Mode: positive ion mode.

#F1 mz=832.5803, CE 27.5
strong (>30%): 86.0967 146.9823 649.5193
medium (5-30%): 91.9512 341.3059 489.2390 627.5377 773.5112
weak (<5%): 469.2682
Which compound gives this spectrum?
Tentative composition C46H84NNaO8P+. Likely class: Glycerophospholipids. (p = 0.85). Retention time: 11.0 min.
Peaks: 773.5112: C43H75NaO8P+ loss of C3H9N; 489.2390: C25H39NaO6P+; 341.3059: C21H41O3+; 146.9823: C2H5NaO4P+; 86.0967: C5H12N+

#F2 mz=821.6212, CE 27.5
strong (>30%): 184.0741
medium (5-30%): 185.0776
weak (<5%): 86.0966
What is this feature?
Probably PC O-40:6, C48H86NO7P, as [M+H]+. The selected precursor is its M+1 isotope peak. (p = 0.79). Retention time: 11.0 min.

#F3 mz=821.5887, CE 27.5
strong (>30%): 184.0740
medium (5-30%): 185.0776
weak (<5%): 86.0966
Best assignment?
Tentative composition C47H83NO8P+. The spectrum may be mixed. Retention time: 11.0 min.

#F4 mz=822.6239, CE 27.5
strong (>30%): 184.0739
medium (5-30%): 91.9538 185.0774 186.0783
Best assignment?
Tentatively the lipid PC O-40:6 (C48H86NO7P, [M+H]+). The selected precursor is its M+2 isotope peak. (p = 0.59) The spectrum may be mixed. Retention time: 11.0 min.

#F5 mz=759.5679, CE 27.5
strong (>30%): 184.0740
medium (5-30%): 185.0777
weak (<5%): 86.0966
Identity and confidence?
Probably PC 34:2, C42H80NO8P, as [M+H]+. The selected precursor is its M+1 isotope peak. (p = 0.85). Retention time: 11.1 min.

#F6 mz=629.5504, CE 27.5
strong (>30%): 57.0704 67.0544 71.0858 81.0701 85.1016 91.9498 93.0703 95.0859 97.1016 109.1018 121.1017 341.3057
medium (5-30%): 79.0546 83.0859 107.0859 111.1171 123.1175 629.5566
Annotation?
Tentative composition C41H73O4+. Retention time: 11.1 min.
Peaks: 629.5566: precursor; 341.3057: C21H41O3+; 123.1175: C9H15+; 121.1017: C9H13+; 111.1171: C8H15+; 109.1018: C8H13+; 107.0859: C8H11+; 97.1016: C7H13+; 95.0859: C7H11+; 93.0703: C7H9+; 85.1016: C6H13+; 83.0859: C6H11+; 81.0701: C6H9+; 79.0546: C6H7+; 71.0858: C5H11+; 67.0544: C5H7+; 57.0704: C4H9+

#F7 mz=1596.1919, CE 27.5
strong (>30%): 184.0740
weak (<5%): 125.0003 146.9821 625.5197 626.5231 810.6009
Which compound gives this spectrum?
Tentative composition C90H169N2O16P2+. Retention time: 11.1 min.
Peaks: 184.0740: C5H15NO4P+

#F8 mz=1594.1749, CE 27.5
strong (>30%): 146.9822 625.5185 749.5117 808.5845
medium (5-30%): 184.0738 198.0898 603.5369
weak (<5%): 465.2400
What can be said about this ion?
Tentative composition C88H168N2NaO16P2+. This ion alone may not settle the call. Much of the strong signal is not assigned to this ion. Retention time: 11.1 min.

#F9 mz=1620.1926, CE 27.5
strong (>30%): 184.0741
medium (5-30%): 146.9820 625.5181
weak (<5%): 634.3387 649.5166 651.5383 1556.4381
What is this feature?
Lipid PC 38:4 (C46H84NO8P, [2M+H]+); chains and positions are not fixed. This ion alone may not settle the call. (p = 0.90). Retention time: 11.1 min.
Peaks: 184.0741: C5H15NO4P+

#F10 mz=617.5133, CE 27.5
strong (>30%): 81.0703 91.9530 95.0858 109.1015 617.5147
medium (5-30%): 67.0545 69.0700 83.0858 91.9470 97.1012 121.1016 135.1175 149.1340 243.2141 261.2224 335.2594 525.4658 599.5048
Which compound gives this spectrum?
Tentative composition C39H69O5+. (p = 0.58). Retention time: 11.2 min.
Peaks: 617.5147: precursor; 599.5048: C39H67O4+ loss of H2O; 525.4658: C36H61O2+ loss of C3H8O3; 335.2594: C21H35O3+; 261.2224: C18H29O+; 149.1340: C11H17+; 135.1175: C10H15+; 121.1016: C9H13+; 109.1015: C8H13+; 97.1012: C7H13+; 95.0858: C7H11+; 83.0858: C6H11+; 81.0703: C6H9+; 69.0700: C5H9+; 67.0545: C5H7+

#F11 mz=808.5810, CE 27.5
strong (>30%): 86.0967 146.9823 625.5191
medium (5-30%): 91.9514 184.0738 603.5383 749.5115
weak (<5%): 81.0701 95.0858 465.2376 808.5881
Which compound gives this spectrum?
Tentative composition C44H84NNaO8P+. Likely class: Glycerophospholipids. (p = 0.77). Retention time: 11.2 min.
Peaks: 808.5881: precursor; 749.5115: C41H75NaO8P+ loss of C3H9N; 146.9823: C2H5NaO4P+; 86.0967: C5H12N+

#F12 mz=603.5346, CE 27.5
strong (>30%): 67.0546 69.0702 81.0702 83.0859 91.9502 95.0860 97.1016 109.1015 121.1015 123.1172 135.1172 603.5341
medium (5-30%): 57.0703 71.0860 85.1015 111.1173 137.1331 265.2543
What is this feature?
Tentative composition C39H71O4+. (p = 0.81). Retention time: 11.3 min.
Peaks: 603.5341: precursor; 265.2543: C18H33O+; 137.1331: C10H17+; 135.1172: C10H15+; 123.1172: C9H15+; 121.1015: C9H13+; 111.1173: C8H15+; 109.1015: C8H13+; 97.1016: C7H13+; 95.0860: C7H11+; 85.1015: C6H13+; 83.0859: C6H11+; 81.0702: C6H9+; 71.0860: C5H11+; 69.0702: C5H9+; 67.0546: C5H7+; 57.0703: C4H9+

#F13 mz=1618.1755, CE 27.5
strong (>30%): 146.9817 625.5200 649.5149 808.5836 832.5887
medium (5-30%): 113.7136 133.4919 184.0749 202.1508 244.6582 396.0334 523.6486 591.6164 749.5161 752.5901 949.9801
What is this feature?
Ion formula C90H168N2NaO16P2+; adduct and structure open. This ion alone may not settle the call. Much of the strong signal is not assigned to this ion. Retention time: 11.3 min.

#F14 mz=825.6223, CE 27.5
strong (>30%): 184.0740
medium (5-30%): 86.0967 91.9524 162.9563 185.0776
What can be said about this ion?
Tentative composition C47H87NO8P+. Retention time: 11.3 min.

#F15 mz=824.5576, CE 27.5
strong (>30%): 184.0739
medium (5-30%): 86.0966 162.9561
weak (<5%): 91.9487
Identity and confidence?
Tentatively the lipid PC 36:2 (C44H84NO8P, [M+K]+). This ion alone may not settle the call. (p = 0.65) The spectrum may be mixed. Retention time: 11.3 min.
Peaks: 162.9561: C2H5KO4P+; 86.0966: C5H12N+

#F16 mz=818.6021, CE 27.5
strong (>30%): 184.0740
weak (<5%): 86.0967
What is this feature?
Probably PC O-40:7, C48H84NO7P, as [M+H]+. (p = 0.81). Retention time: 11.3 min.
Peaks: 184.0740: C5H15NO4P+; 86.0967: C5H12N+

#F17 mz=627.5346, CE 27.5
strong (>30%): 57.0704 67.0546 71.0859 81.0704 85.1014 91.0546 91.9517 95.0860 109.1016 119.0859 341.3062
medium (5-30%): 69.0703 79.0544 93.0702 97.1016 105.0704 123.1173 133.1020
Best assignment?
Tentative composition C39H72NaO4+. This ion alone may not settle the call. (p = 0.63). Retention time: 11.4 min.
Peaks: 341.3062: C21H41O3+; 133.1020: C10H13+; 123.1173: C9H15+; 119.0859: C9H11+; 109.1016: C8H13+; 105.0704: C8H9+; 97.1016: C7H13+; 95.0860: C7H11+; 93.0702: C7H9+; 91.0546: C7H7+; 85.1014: C6H13+; 81.0704: C6H9+; 79.0544: C6H7+; 71.0859: C5H11+; 69.0703: C5H9+; 67.0546: C5H7+; 57.0704: C4H9+

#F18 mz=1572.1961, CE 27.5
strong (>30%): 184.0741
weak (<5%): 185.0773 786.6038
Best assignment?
Probably PC 36:2, C44H84NO8P, as [2M+H]+. This ion alone may not settle the call. (p = 0.87). Retention time: 11.4 min.
Peaks: 184.0741: C5H15NO4P+

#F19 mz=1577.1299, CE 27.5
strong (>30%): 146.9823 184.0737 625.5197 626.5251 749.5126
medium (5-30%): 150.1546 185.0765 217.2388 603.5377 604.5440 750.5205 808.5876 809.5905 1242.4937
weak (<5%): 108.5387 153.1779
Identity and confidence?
Tentative composition C88H160N3O16P2+. This ion alone may not settle the call. Much of the strong signal is not assigned to this ion. Retention time: 11.5 min.

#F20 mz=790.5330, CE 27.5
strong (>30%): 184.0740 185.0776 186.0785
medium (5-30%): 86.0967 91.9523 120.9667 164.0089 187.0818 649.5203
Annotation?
Tentative composition C43H78NNaO8P+. (p = 0.77) The spectrum may be mixed. Retention time: 11.5 min.
Peaks: 164.0089: C2H8NNaO4P+; 86.0967: C5H12N+

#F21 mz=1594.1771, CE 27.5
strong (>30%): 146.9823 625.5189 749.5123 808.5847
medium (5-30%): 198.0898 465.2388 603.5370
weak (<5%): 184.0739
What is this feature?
Tentative composition C88H168N2NaO16P2+. This ion alone may not settle the call. Much of the strong signal is not assigned to this ion. Retention time: 11.5 min.

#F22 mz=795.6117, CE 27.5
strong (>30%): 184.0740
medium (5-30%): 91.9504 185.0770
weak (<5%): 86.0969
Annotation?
Probably PC O-38:5, C46H84NO7P, as [M+H]+. The selected precursor is its M+1 isotope peak. (p = 0.88). Retention time: 11.5 min.

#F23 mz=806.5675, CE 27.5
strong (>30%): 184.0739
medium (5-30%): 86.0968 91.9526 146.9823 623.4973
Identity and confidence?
Likely formula C46H80NO8P ([M+H]+, ion C46H81NO8P+). Likely class: Glycerophospholipids. (p = 0.90). Retention time: 11.6 min.
Peaks: 184.0739: C5H15NO4P+; 86.0968: C5H12N+

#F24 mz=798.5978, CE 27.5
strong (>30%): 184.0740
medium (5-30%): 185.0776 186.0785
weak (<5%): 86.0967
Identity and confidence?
Tentative composition C45H85NO8P+. The spectrum may be mixed. Retention time: 11.6 min.
Peaks: 184.0740: C5H15NO4P+; 86.0967: C5H12N+

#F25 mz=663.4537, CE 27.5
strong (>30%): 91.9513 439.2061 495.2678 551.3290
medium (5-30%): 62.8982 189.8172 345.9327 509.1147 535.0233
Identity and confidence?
Tentatively Tris(2,4-di-tert-butylphenyl)phosphate, CC(C)(C)c1ccc(OP(=O)(Oc2ccc(C(C)(C)C)cc2C(C)(C)C)Oc2ccc(C(C)(C)C)cc2C(C)(C)C)c(C(C)(C)C)c1 (C42H63O4P, [M+H]+). A better scan would help confirm this. (p = 0.64). Retention time: 11.6 min.
Possible structures for C42H63O4P [M+H]+ (probability): Tris(2,4-di-tert-butylphenyl)phosphate, CC(C)(C)c1ccc(OP(=O)(Oc2ccc(C(C)(C)C)cc2C(C)(C)C)Oc2ccc(C(C)(C)C)cc2C(C)(C)C)c(C(C)(C)C)c1, p=0.64; tris(3,5-ditert-butylphenyl) phosphate, CC(C)(C)c1cc(OP(=O)(Oc2cc(C(C)(C)C)cc(C(C)(C)C)c2)Oc2cc(C(C)(C)C)cc(C(C)(C)C)c2)cc(C(C)(C)C)c1, p=0.06; none of these, p=0.30
Peaks: 551.3290: C34H48O4P+; 495.2678: C30H40O4P+; 439.2061: C26H32O4P+

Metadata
Organism or sample type: Mus musculus
MS platform: Thermo Q Exactive Orbitrap
Treatment: vehicle
Material: blood plasma
Medium: high-fat diet
Run details: diet: HFD; sample source: Plasma; chromatography: Reversed phase; Thermo Acclaim C30 (150 x 2.1mm,3um)
Dataset: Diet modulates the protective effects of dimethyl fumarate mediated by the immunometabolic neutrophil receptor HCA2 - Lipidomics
